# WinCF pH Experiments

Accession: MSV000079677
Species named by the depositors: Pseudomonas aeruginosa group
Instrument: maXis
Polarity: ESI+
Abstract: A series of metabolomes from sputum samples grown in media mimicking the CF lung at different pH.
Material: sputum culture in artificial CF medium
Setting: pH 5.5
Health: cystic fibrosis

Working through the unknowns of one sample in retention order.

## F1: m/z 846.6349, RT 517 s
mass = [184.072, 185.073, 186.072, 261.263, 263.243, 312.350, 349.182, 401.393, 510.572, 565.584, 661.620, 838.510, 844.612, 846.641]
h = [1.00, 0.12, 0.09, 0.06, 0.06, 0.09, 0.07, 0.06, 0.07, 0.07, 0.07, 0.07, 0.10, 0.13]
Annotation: Tentative composition C50H89NO7P+. Estimated probability 0.57.
Peak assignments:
846.641 precursor
184.072 C5H15NO4P+

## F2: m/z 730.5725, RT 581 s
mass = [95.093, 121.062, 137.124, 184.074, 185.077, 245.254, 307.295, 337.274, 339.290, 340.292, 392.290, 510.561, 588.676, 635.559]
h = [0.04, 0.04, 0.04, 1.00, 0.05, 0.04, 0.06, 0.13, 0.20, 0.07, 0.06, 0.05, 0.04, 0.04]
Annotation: Tentative composition C41H81NO7P+. Class: Glycerophospholipids. Estimated probability 0.81.
Peak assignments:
510.561 C34H72NO+
392.290 C20H43NO4P+
339.290 C21H39O3+
337.274 C21H37O3+
184.074 C5H15NO4P+

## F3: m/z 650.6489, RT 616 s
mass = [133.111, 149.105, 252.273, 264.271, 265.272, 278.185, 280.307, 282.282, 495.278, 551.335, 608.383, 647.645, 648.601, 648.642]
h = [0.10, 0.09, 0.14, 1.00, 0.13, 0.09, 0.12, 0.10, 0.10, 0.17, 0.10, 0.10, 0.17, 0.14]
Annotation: Tentative composition C42H84NO3+. A better scan would help confirm this.

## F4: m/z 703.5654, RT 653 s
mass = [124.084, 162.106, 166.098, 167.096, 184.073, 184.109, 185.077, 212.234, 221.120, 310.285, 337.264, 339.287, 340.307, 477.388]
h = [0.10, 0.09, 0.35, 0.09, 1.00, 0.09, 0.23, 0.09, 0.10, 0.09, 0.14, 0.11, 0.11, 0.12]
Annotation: No formula scored well. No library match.

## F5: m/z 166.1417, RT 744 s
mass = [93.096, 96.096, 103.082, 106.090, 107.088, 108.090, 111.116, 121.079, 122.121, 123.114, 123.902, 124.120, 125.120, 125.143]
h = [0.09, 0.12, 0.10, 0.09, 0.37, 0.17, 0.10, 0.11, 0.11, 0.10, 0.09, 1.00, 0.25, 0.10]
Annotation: No formula scored well. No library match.

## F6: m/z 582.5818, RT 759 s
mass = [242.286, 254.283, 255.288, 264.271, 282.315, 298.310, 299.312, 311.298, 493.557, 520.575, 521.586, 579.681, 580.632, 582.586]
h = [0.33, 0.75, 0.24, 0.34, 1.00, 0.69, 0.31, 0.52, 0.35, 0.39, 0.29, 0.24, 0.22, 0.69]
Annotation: Ranked ion formulas (unconfirmed): C37H76NO3+ (41% of fragment height). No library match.
